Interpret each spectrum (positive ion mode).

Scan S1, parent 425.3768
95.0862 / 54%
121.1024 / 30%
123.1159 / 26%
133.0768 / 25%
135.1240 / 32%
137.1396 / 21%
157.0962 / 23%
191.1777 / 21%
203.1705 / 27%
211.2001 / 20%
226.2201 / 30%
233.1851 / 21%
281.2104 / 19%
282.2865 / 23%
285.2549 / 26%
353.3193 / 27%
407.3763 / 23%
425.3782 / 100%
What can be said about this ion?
Best ion formula, uncertain: C30H49O+. Much of the strong signal is not assigned to this ion. tR 525 s.

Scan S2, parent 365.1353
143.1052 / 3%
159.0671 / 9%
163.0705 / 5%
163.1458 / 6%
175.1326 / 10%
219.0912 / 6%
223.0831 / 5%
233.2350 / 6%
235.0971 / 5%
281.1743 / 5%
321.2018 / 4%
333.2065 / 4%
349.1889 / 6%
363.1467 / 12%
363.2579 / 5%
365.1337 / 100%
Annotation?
Best ion formula, uncertain: C20H22NaO5+. Another ion of the same compound would help confirm this. tR 524 s.

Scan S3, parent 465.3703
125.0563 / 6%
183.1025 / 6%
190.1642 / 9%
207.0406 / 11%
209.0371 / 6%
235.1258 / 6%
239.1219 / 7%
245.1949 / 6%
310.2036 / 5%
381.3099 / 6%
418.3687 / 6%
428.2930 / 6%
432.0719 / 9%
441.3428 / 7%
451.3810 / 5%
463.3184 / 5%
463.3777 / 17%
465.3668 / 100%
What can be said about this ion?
Ion formula C30H50NaO2+; adduct and structure open. Another ion of the same compound would help confirm this. tR 516 s.

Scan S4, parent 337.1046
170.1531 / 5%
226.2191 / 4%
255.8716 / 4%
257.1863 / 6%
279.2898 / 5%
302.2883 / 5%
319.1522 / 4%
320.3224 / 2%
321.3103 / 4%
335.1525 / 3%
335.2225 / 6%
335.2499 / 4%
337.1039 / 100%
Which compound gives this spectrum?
Best ion formula, uncertain: C18H18NaO5+. This scan alone may not settle the call. tR 513 s.

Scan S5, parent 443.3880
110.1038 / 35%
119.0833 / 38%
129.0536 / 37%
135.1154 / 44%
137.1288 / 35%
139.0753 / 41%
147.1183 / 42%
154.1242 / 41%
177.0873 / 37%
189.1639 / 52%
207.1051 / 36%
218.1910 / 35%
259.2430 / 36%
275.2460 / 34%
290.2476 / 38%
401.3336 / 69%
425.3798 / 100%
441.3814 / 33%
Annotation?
Ion formula C30H51O2+; adduct and structure open. Much of the strong signal is not assigned to this ion. tR 508 s.

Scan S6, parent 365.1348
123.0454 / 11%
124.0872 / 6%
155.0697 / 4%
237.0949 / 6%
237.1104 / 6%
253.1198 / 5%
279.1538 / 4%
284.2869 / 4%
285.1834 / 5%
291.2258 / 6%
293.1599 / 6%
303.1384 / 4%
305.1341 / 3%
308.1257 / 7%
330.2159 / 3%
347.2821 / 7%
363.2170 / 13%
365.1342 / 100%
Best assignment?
Ion formula C20H22NaO5+; adduct and structure open. Another ion of the same compound would help confirm this. tR 528 s.

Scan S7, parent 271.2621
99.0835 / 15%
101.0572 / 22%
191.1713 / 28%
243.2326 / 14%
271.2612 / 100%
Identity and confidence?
Best ion formula, uncertain: C17H35O2+. tR 516 s.

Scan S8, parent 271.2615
85.0997 / 5% <C6H13+>
131.1102 / 7%
152.1093 / 7%
171.1367 / 6% <C10H19O2+>
173.0955 / 9%
181.1241 / 11%
181.1549 / 7%
187.1638 / 6%
195.1341 / 6%
216.0312 / 5%
217.1556 / 5%
241.2144 / 5% <C15H29O2+ (C2H6 lost)>
243.2307 / 76% <C15H31O2+ (C2H4 lost)>
244.2328 / 12%
261.2402 / 25%
262.2386 / 5%
269.2576 / 4%
271.2628 / 100% <precursor>
Which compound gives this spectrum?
C17H35O2+; most likely C17H34O2 as [M+H]+. No structure assigned. This scan alone may not settle the call. tR 510 s.
Chance of each structure for C17H34O2 [M+H]+: 0.35 Ethyl pentadecanoate, CCCCCCCCCCCCCCC(=O)OCC; 0.65 not listed

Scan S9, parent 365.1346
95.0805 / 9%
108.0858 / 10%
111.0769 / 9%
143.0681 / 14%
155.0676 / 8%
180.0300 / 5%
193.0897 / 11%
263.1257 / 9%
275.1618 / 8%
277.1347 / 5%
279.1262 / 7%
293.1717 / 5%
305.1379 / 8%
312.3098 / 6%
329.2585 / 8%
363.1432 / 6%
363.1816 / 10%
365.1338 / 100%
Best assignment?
Best ion formula, uncertain: C20H22NaO5+. Another ion of the same compound would help confirm this. tR 523 s.

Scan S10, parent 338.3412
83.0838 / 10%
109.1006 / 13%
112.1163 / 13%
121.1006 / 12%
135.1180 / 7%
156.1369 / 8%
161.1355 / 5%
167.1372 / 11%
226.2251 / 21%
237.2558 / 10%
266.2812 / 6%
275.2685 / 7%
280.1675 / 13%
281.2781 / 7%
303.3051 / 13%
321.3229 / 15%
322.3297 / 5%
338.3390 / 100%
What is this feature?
Ion formula C22H44NO+; adduct and structure open. This scan alone may not settle the call. tR 509 s.

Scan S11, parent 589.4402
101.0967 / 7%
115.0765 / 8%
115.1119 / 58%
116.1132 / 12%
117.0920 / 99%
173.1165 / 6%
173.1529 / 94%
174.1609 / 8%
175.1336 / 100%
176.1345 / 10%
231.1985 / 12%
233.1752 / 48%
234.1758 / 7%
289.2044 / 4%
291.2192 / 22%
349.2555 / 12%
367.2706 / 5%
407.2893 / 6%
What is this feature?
Fragments with one fitting formula: 174.1609 C8H20N3O+, 117.0920 C6H13O2+, 115.0765 C6H11O2+, 101.0967 C6H13O+. Formula candidates: C31H61N2O8+ 0.11. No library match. tR 534 s.

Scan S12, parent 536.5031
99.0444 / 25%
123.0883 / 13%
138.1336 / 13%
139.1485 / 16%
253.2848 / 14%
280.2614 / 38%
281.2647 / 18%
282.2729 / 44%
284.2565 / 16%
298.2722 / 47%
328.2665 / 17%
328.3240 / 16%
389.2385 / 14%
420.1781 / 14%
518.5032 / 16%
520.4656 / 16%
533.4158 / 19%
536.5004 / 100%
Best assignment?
Best ion formula, uncertain: C34H66NO3+. tR 538 s.

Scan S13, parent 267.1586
95.0841 / 8% <C7H11+>
121.0639 / 10% <C8H9O+>
133.0693 / 6%
210.1203 / 9%
267.1565 / 100% <precursor>
What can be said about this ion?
C15H23O4+; most likely C15H22O4 as [M+H]+. No structure assigned. tR 539 s.
Chance of each structure for C15H22O4 [M+H]+: 0.10 COc1ccc(CC(C)C(O)(C(=O)O)C(C)C)cc1; 0.05 4-hydroxy-2-[(4-methoxyphenyl)methyl]-4-methylhexanoic acid, CCC(C)(O)CC(Cc1ccc(OC)cc1)C(=O)O; 0.05 Strobilactone a, CC1(C)CCCC2(C)C1C(O)C=C1COC(=O)C12O; 0.04 2-hydroxy-2-[1-(4-methoxyphenyl)propan-2-yl]pentanoic acid, CCCC(O)(C(=O)O)C(C)Cc1ccc(OC)cc1; 0.76 not listed

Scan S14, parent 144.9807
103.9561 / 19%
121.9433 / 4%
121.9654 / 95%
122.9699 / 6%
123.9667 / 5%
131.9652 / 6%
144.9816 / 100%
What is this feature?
Reads as inorganic or metal-containing ion. tR 519 s.

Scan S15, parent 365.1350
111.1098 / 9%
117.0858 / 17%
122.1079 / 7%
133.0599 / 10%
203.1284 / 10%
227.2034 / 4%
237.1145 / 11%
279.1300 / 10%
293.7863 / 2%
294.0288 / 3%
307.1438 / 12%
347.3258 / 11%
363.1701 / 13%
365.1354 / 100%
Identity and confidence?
Best ion formula, uncertain: C20H22NaO5+. This scan alone may not settle the call. tR 543 s.

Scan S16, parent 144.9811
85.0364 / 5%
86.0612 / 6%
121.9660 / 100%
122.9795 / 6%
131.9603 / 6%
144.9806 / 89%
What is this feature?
Reads as inorganic or metal-containing ion. tR 515 s.

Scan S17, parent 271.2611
85.1006 / 4% <C6H13+>
87.0785 / 9%
101.0565 / 8%
123.1148 / 6%
173.1491 / 4%
198.0751 / 4%
205.1937 / 18% <C15H25+ (C2H10O2 lost)>
219.2071 / 6%
223.1979 / 7%
230.0982 / 5%
231.2162 / 5%
241.2060 / 4%
243.2303 / 84% <C15H31O2+ (C2H4 lost)>
244.2259 / 12%
255.1514 / 6%
261.2414 / 18%
269.2445 / 5%
271.2614 / 100% <precursor>
Which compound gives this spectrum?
[M+H]+ of C17H34O2; a weak lead is Ethyl pentadecanoate, CCCCCCCCCCCCCCC(=O)OCC or something close to it. Class: Fatty Acyls. tR 509 s.
Chance of each structure for C17H34O2 [M+H]+: 0.62 Ethyl pentadecanoate, CCCCCCCCCCCCCCC(=O)OCC; 0.38 not listed

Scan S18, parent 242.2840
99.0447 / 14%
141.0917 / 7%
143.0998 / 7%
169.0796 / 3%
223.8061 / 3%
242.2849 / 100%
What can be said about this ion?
Ion formula C16H36N+; adduct and structure open. tR 527 s.

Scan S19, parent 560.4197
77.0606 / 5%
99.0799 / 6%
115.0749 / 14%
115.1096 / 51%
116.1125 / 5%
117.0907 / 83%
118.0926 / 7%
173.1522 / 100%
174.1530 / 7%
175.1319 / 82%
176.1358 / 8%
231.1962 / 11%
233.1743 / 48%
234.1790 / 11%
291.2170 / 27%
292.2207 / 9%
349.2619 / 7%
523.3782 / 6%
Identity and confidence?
Fragments with one fitting formula: 77.0606 C3H9O2+. Formula: undetermined. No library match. tR 523 s.

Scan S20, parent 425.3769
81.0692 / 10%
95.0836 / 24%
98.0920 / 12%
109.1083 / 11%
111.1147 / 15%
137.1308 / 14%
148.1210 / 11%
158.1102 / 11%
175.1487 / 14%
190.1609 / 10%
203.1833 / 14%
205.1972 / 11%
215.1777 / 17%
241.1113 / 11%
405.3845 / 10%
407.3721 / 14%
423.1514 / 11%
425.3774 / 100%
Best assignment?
Best ion formula, uncertain: C30H49O+. tR 527 s.

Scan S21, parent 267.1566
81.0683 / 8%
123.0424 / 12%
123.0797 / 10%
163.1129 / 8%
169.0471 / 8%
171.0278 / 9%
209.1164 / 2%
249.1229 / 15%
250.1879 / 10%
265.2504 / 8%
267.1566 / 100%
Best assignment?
Best ion formula, uncertain: C15H23O4+. This scan alone may not settle the call. tR 530 s.

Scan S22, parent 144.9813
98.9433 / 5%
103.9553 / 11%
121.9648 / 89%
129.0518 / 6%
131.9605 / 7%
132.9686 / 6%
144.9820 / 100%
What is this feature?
Reads as inorganic or metal-containing ion. tR 528 s.

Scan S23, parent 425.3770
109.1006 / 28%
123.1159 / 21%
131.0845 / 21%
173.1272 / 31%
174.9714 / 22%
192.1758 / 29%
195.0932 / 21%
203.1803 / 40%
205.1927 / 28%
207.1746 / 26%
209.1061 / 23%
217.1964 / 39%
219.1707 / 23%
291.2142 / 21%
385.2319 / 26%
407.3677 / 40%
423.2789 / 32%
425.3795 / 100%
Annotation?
Ion formula C30H49O+; adduct and structure open. Much of the strong signal is not assigned to this ion. tR 516 s.

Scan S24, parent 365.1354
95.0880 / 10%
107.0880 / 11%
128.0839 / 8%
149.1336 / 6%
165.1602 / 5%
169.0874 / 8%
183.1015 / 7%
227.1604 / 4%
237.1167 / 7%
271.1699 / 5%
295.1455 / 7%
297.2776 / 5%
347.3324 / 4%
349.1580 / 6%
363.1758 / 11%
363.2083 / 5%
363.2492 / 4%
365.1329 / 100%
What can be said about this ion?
Best ion formula, uncertain: C20H22NaO5+. This scan alone may not settle the call. tR 534 s.

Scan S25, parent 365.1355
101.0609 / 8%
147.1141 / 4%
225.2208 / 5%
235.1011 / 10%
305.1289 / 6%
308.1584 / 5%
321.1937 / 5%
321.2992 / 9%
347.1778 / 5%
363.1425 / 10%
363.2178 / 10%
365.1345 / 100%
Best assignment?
Best ion formula, uncertain: C20H22NaO5+. Another ion of the same compound would help confirm this. tR 521 s.

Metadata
Species: Homo sapiens
MS platform: maXis
Preparation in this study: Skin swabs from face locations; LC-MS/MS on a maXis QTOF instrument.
Treatment: Colgate facial cleanser
Material: facial skin swab
Time: day 1, 0 hours after first use
Study: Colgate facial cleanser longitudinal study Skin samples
Tags: Facial cleanser, skin, temporal
